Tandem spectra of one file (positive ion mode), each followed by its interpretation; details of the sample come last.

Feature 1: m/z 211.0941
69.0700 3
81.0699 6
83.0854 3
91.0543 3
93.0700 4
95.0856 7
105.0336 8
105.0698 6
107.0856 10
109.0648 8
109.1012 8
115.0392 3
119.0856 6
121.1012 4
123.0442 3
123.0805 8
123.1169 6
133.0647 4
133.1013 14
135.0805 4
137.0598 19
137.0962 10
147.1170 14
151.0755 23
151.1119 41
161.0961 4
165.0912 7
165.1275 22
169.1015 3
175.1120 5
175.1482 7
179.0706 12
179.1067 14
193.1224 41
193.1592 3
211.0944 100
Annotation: Likely formula C9H16O4 ([M+Na]+, ion C9H16NaO4+). Eluted at 15.5 min.

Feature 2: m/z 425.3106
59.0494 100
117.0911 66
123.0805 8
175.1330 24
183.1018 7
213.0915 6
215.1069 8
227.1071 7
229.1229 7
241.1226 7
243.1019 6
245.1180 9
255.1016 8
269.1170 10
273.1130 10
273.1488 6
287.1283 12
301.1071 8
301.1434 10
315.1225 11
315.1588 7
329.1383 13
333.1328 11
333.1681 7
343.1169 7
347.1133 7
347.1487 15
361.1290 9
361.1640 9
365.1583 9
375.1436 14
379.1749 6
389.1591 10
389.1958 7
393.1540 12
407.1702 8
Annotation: Tentatively PPG (7), CC(O)COC(C)COC(C)COC(C)COC(C)COC(C)COC(C)CO (C21H44O8, [M+H]+). Class: Organooxygen compounds. Eluted at 15.5 min.
Annotated peaks: 183.1018 = C10H15O3+ | 175.1330 = C9H19O3+ | 123.0805 = C8H11O+ | 117.0911 = C6H13O2+ | 59.0494 = C3H7O+
Candidates for C21H44O8 [M+H]+, with the chance of each: 0.63 PPG (7), CC(O)COC(C)COC(C)COC(C)COC(C)COC(C)COC(C)CO | 0.03 CC(O)COCC(C)OCC(C)OCC(C)OCC(C)OCC(C)OCC(C)O | 0.34 none of these

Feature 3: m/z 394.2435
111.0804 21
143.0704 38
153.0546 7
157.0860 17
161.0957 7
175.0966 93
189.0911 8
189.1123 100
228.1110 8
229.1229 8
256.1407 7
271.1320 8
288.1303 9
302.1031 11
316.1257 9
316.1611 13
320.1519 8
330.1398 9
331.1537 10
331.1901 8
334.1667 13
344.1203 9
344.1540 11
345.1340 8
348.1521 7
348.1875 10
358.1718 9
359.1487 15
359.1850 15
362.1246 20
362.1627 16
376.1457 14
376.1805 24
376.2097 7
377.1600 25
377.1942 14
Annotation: Tentative composition C18H36NO8+. Eluted at 15.5 min.
Annotated peaks: 189.1123 = C9H17O4+ | 189.0911 = C12H13O2+ | 175.0966 = C8H15O4+ | 161.0957 = C11H13O+ | 157.0860 = C8H13O3+ | 153.0546 = C8H9O3+ | 143.0704 = C7H11O3+ | 111.0804 = C7H11O+

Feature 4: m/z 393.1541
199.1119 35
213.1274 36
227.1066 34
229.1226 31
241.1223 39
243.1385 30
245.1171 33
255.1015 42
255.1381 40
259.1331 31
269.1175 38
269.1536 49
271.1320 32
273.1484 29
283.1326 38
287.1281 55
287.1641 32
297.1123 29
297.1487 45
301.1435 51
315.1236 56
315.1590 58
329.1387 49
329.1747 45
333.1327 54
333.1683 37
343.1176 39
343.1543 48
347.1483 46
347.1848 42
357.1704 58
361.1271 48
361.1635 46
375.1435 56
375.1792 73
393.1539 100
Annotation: The ion is C20H25O8+. Eluted at 15.6 min.
Annotated peaks: 393.1539 = precursor | 375.1435 = C20H23O7+ (loss of H2O) | 347.1483 = C19H23O6+ (loss of CH2O2) | 343.1176 = C19H19O6+ (loss of CH6O2) | 333.1327 = C18H21O6+ (loss of C2H4O2) | 329.1387 = C19H21O5+ (loss of CH2O2 + H2O) | 315.1590 = C19H23O4+ (loss of CH2O4) | 315.1236 = C18H19O5+ (loss of C2H6O3) | 301.1435 = C18H21O4+ (loss of C2H4O4) | 297.1487 = C19H21O3+ (loss of CH4O5) | 297.1123 = C18H17O4+ (loss of C2H8O4) | 287.1641 = C18H23O3+ | 287.1281 = C17H19O4+ | 283.1326 = C18H19O3+ | 273.1484 = C17H21O3+ | 269.1536 = C18H21O2+ | 269.1175 = C17H17O3+ | 259.1331 = C16H19O3+ | 255.1381 = C17H19O2+ | 255.1015 = C16H15O3+ | 245.1171 = C15H17O3+ | 243.1385 = C16H19O2+ | 241.1223 = C16H17O2+ | 229.1226 = C15H17O2+ | 227.1066 = C15H15O2+ | 213.1274 = C15H17O+ | 199.1119 = C14H15O+

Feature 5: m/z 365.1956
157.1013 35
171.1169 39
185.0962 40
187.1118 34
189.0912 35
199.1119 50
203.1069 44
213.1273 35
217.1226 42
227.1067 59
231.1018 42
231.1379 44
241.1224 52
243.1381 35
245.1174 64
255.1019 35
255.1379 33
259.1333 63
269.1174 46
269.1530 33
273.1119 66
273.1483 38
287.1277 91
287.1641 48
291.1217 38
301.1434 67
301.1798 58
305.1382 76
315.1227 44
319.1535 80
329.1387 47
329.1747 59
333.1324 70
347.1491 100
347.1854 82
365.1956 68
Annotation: Likely formula C20H28O6 ([M+H]+, ion C20H29O6+). Eluted at 15.6 min.
Annotated peaks: 365.1956 = precursor | 347.1854 = C20H27O5+ (loss of H2O) | 329.1747 = C20H25O4+ (loss of 2 H2O) | 319.1535 = C18H23O5+ (loss of C2H6O) | 305.1382 = C17H21O5+ (loss of C3H8O) | 301.1798 = C19H25O3+ (loss of CH2O2 + H2O) | 301.1434 = C18H21O4+ (loss of C2H8O2) | 287.1641 = C18H23O3+ (loss of C2H6O3) | 287.1277 = C17H19O4+ (loss of C3H10O2) | 273.1483 = C17H21O3+ (loss of C3H8O3) | 269.1530 = C18H21O2+ (loss of C2H8O4) | 269.1174 = C17H17O3+ (loss of C3H12O3) | 259.1333 = C16H19O3+ | 255.1379 = C17H19O2+ | 245.1174 = C15H17O3+ | 243.1381 = C16H19O2+ | 231.1379 = C15H19O2+ | 231.1018 = C14H15O3+ | 217.1226 = C14H17O2+ | 213.1273 = C15H17O+ | 203.1069 = C13H15O2+ | 199.1119 = C14H15O+ | 189.0912 = C12H13O2+ | 187.1118 = C13H15O+ | 185.0962 = C13H13O+ | 171.1169 = C13H15+ | 157.1013 = C12H13+

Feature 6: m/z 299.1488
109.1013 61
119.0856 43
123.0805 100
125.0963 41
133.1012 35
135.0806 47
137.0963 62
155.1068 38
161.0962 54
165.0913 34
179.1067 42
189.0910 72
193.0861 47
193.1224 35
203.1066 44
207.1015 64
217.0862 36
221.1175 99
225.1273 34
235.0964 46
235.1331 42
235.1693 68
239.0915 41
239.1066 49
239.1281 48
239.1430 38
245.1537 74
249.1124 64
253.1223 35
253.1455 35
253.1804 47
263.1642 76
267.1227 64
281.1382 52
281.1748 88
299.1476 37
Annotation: Likely formula C15H22O6 ([M+H]+, ion C15H23O6+). Eluted at 15.6 min.
Annotated peaks: 299.1476 = precursor | 281.1382 = C15H21O5+ (loss of H2O) | 267.1227 = C14H19O5+ (loss of CH4O) | 249.1124 = C14H17O4+ (loss of CH6O2) | 239.1281 = C13H19O4+ (loss of C2H4O2) | 239.0915 = C12H15O5+ (loss of C3H8O) | 235.1331 = C14H19O3+ (loss of CH2O2 + H2O) | 235.0964 = C13H15O4+ (loss of C2H8O2) | 221.1175 = C13H17O3+ (loss of C2H6O3) | 217.0862 = C13H13O3+ (loss of C2H10O3) | 207.1015 = C12H15O3+ (loss of C3H8O3) | 203.1066 = C13H15O2+ (loss of C2H8O4) | 193.1224 = C12H17O2+ | 193.0861 = C11H13O3+ | 189.0910 = C12H13O2+ | 179.1067 = C11H15O2+ | 165.0913 = C10H13O2+ | 161.0962 = C11H13O+ | 155.1068 = C9H15O2+ | 137.0963 = C9H13O+ | 135.0806 = C9H11O+ | 133.1012 = C10H13+ | 125.0963 = C8H13O+ | 123.0805 = C8H11O+ | 119.0856 = C9H11+ | 109.1013 = C8H13+

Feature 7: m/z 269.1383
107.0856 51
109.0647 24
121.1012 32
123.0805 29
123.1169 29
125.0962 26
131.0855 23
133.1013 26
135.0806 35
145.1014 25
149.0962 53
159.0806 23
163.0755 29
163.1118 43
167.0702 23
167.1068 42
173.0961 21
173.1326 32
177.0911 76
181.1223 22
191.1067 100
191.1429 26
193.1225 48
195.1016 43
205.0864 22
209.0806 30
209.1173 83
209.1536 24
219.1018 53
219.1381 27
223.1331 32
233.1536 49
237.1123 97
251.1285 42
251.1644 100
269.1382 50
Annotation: Likely formula C14H20O5 ([M+H]+, ion C14H21O5+). Eluted at 15.6 min.
Annotated peaks: 269.1382 = precursor | 251.1285 = C14H19O4+ (loss of H2O) | 237.1123 = C13H17O4+ (loss of CH4O) | 223.1331 = C13H19O3+ (loss of CH2O2) | 219.1018 = C13H15O3+ (loss of CH6O2) | 209.1173 = C12H17O3+ (loss of C2H4O2) | 209.0806 = C11H13O4+ (loss of C3H8O) | 205.0864 = C12H13O3+ (loss of C2H8O2) | 195.1016 = C11H15O3+ (loss of C3H6O2) | 193.1225 = C12H17O2+ (loss of C2H4O3) | 191.1429 = C13H19O+ (loss of CH2O4) | 191.1067 = C12H15O2+ (loss of C2H6O3) | 181.1223 = C11H17O2+ (loss of C3H4O3) | 177.0911 = C11H13O2+ (loss of C3H8O3) | 173.1326 = C13H17+ (loss of CH4O5) | 173.0961 = C12H13O+ (loss of C2H8O4) | 167.1068 = C10H15O2+ | 167.0702 = C9H11O3+ | 163.1118 = C11H15O+ | 163.0755 = C10H11O2+ | 159.0806 = C11H11O+ | 149.0962 = C10H13O+ | 145.1014 = C11H13+ | 135.0806 = C9H11O+ | 133.1013 = C10H13+ | 131.0855 = C10H11+ | 125.0962 = C8H13O+ | 123.1169 = C9H15+ | 123.0805 = C8H11O+ | 121.1012 = C9H13+ | 109.0647 = C7H9O+ | 107.0856 = C8H11+

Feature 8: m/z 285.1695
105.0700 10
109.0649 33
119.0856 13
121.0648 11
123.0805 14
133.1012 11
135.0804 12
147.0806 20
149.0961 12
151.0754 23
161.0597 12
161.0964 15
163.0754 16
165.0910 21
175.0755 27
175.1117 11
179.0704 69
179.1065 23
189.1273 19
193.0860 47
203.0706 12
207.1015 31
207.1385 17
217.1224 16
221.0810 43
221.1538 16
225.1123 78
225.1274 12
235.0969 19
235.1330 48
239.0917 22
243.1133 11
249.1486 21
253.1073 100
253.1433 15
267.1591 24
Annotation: The ion is C15H25O5+. Another ion of the same compound would help confirm this. Eluted at 15.6 min.
Annotated peaks: 267.1591 = C15H23O4+ (loss of H2O) | 253.1433 = C14H21O4+ (loss of CH4O) | 249.1486 = C15H21O3+ (loss of 2 H2O) | 235.1330 = C14H19O3+ (loss of CH6O2) | 225.1123 = C12H17O4+ (loss of C3H8O) | 221.1538 = C14H21O2+ (loss of CH2O2 + H2O) | 217.1224 = C14H17O2+ (loss of CH8O3) | 207.1385 = C13H19O2+ (loss of C2H6O3) | 207.1015 = C12H15O3+ (loss of C3H10O2) | 189.1273 = C13H17O+ (loss of C2H8O4) | 179.1065 = C11H15O2+ | 175.1117 = C12H15O+ | 165.0910 = C10H13O2+ | 151.0754 = C9H11O2+ | 149.0961 = C10H13O+ | 147.0806 = C10H11O+ | 135.0804 = C9H11O+ | 133.1012 = C10H13+ | 123.0805 = C8H11O+ | 121.0648 = C8H9O+ | 119.0856 = C9H11+ | 109.0649 = C7H9O+ | 105.0700 = C8H9+

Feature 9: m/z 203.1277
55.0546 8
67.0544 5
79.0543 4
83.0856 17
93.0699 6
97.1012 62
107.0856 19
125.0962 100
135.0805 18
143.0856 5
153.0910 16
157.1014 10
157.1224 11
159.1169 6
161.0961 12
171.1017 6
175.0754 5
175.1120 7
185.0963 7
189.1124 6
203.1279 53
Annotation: [M+H]+ of C10H18O4; a weak lead is COC(=O)CCCCCCCC(=O)O or something close to it. Eluted at 15.6 min.
Annotated peaks: 203.1279 = precursor | 189.1124 = C9H17O4+ (loss of CH2) | 171.1017 = C9H15O3+ (loss of CH4O) | 157.1224 = C9H17O2+ (loss of CH2O2) | 153.0910 = C9H13O2+ (loss of CH6O2) | 135.0805 = C9H11O+ (loss of CH8O3) | 125.0962 = C8H13O+ (loss of C2H6O3) | 107.0856 = C8H11+ (loss of C2H8O4) | 97.1012 = C7H13+ | 93.0699 = C7H9+ | 83.0856 = C6H11+ | 79.0543 = C6H7+ | 67.0544 = C5H7+ | 55.0546 = C4H7+
Candidates for C10H18O4 [M+H]+, with the chance of each: 0.39 COC(=O)CCCCCCCC(=O)O | 0.09 Sebacic acid, O=C(O)CCCCCCCCC(=O)O | 0.52 none of these

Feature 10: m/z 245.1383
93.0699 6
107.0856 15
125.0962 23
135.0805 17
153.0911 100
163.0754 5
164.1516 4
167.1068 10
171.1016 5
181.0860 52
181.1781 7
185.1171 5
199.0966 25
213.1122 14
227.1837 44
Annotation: [M+H]+ of C12H20O5; a weak lead is dimethyl 4-oxodecanedioate, COC(=O)CCCCCC(=O)CCC(=O)OC or something close to it. Eluted at 15.6 min.
Annotated peaks: 213.1122 = C11H17O4+ (loss of CH4O) | 199.0966 = C10H15O4+ (loss of C2H6O) | 185.1171 = C10H17O3+ (loss of C2H4O2) | 181.0860 = C10H13O3+ (loss of C2H8O2) | 171.1016 = C9H15O3+ (loss of C3H6O2) | 167.1068 = C10H15O2+ (loss of C2H6O3) | 163.0754 = C10H11O2+ (loss of C2H10O3) | 153.0911 = C9H13O2+ (loss of C3H8O3) | 135.0805 = C9H11O+ | 125.0962 = C8H13O+ | 107.0856 = C8H11+ | 93.0699 = C7H9+
Candidates for C12H20O5 [M+H]+, with the chance of each: 0.38 dimethyl 4-oxodecanedioate, COC(=O)CCCCCC(=O)CCC(=O)OC | 0.04 dimethyl 5-oxodecanedioate, COC(=O)CCCCC(=O)CCCC(=O)OC | 0.03 dimethyl 2-(3-oxobutyl)hexanedioate, COC(=O)CCCC(CCC(C)=O)C(=O)OC | 0.55 none of these

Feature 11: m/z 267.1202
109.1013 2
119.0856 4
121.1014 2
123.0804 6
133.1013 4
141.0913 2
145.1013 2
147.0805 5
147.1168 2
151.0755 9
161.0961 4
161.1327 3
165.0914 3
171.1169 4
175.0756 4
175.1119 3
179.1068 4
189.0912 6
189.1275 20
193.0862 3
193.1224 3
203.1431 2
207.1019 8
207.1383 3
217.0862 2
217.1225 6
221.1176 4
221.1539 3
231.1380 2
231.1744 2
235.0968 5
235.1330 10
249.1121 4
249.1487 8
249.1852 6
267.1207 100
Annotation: Tentative composition C12H20NaO5+. Eluted at 15.7 min.

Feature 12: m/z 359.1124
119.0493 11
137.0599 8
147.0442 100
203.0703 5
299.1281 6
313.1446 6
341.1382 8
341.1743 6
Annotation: Tentative composition C19H19O7+. Eluted at 15.7 min.
Annotated peaks: 203.0703 = C12H11O3+ | 147.0442 = C9H7O2+ | 137.0599 = C8H9O2+ | 119.0493 = C8H7O+

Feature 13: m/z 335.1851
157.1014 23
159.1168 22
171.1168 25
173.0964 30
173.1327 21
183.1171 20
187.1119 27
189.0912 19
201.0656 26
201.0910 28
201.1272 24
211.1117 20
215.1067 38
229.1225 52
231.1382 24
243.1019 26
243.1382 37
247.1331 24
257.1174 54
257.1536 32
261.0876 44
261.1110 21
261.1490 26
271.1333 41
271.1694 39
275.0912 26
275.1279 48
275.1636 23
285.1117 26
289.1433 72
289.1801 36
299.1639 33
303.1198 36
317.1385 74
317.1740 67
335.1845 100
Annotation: The ion is C19H27O5+. Eluted at 15.7 min.
Annotated peaks: 335.1845 = precursor | 317.1740 = C19H25O4+ (loss of H2O) | 299.1639 = C19H23O3+ (loss of 2 H2O) | 289.1801 = C18H25O3+ (loss of CH2O2) | 289.1433 = C17H21O4+ (loss of C2H6O) | 275.1636 = C17H23O3+ (loss of C2H4O2) | 275.1279 = C16H19O4+ (loss of C3H8O) | 271.1694 = C18H23O2+ (loss of CH2O2 + H2O) | 271.1333 = C17H19O3+ (loss of C2H8O2) | 261.1490 = C16H21O3+ (loss of C3H6O2) | 257.1536 = C17H21O2+ (loss of C2H6O3) | 257.1174 = C16H17O3+ (loss of C3H10O2) | 247.1331 = C15H19O3+ (loss of C4H8O2) | 243.1382 = C16H19O2+ (loss of C3H8O3) | 231.1382 = C15H19O2+ | 229.1225 = C15H17O2+ | 215.1067 = C14H15O2+ | 201.1272 = C14H17O+ | 201.0910 = C13H13O2+ | 189.0912 = C12H13O2+ | 187.1119 = C13H15O+ | 183.1171 = C14H15+ | 173.1327 = C13H17+ | 173.0964 = C12H13O+ | 171.1168 = C13H15+ | 159.1168 = C12H15+ | 157.1014 = C12H13+

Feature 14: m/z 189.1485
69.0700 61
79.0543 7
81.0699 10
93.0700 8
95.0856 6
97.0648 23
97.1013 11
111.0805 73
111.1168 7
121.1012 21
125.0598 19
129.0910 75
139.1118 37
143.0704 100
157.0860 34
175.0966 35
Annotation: Likely formula C10H20O3 ([M+H]+, ion C10H21O3+). Eluted at 15.7 min.
Annotated peaks: 139.1118 = C9H15O+ (loss of CH6O2) | 129.0910 = C7H13O2+ (loss of C3H8O) | 121.1012 = C9H13+ (loss of CH8O3) | 111.1168 = C8H15+ (loss of C2H6O3) | 111.0805 = C7H11O+ (loss of C3H10O2) | 97.1013 = C7H13+ (loss of C3H8O3) | 97.0648 = C6H9O+ (loss of C4H12O2) | 95.0856 = C7H11+ (loss of C3H10O3) | 93.0700 = C7H9+ (loss of C3H12O3) | 81.0699 = C6H9+ | 79.0543 = C6H7+ | 69.0700 = C5H9+

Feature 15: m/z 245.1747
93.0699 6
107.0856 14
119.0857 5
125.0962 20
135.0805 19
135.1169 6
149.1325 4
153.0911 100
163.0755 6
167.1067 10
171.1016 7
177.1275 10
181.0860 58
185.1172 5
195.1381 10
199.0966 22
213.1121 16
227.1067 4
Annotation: Likely formula C13H24O4 ([M+H]+, ion C13H25O4+). Some main peaks are unassigned, so the spectrum may be mixed. Eluted at 15.7 min.

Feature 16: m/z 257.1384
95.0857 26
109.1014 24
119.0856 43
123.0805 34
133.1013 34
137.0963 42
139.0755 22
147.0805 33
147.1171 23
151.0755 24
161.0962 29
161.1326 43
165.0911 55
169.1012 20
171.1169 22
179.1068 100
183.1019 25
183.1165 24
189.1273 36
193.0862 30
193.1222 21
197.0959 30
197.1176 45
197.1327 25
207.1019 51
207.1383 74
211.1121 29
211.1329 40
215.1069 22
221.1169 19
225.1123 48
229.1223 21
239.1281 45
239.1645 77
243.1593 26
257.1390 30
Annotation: Likely formula C13H20O5 ([M+H]+, ion C13H21O5+). Eluted at 15.7 min.
Annotated peaks: 257.1390 = precursor | 239.1281 = C13H19O4+ (loss of H2O) | 225.1123 = C12H17O4+ (loss of CH4O) | 221.1169 = C13H17O3+ (loss of 2 H2O) | 211.1329 = C12H19O3+ (loss of CH2O2) | 207.1019 = C12H15O3+ (loss of CH6O2) | 197.1176 = C11H17O3+ (loss of C2H4O2) | 193.1222 = C12H17O2+ (loss of CH2O2 + H2O) | 193.0862 = C11H13O3+ (loss of C2H8O2) | 183.1019 = C10H15O3+ (loss of C3H6O2) | 179.1068 = C11H15O2+ (loss of C2H6O3) | 165.0911 = C10H13O2+ (loss of C3H8O3) | 161.1326 = C12H17+ (loss of CH4O5) | 161.0962 = C11H13O+ (loss of C2H8O4) | 151.0755 = C9H11O2+ | 147.1171 = C11H15+ | 147.0805 = C10H11O+ | 139.0755 = C8H11O2+ | 137.0963 = C9H13O+ | 133.1013 = C10H13+ | 123.0805 = C8H11O+ | 119.0856 = C9H11+ | 109.1014 = C8H13+ | 95.0857 = C7H11+

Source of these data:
Listed for the study as a whole: Synechococcus, environmental samples
MS platform: Q Exactive HF
Study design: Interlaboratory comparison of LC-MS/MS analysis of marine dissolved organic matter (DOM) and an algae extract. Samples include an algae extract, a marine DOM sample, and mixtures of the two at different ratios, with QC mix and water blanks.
Preparation in this study: Extracts analysed by reversed-phase LC-MS/MS on a Q Exactive HF in positive mode; triplicate injections.
Method: positive mode LC-MS/MS, Q Exactive HF
Study: DOM Interlab-LCMS 2021 - Lab24
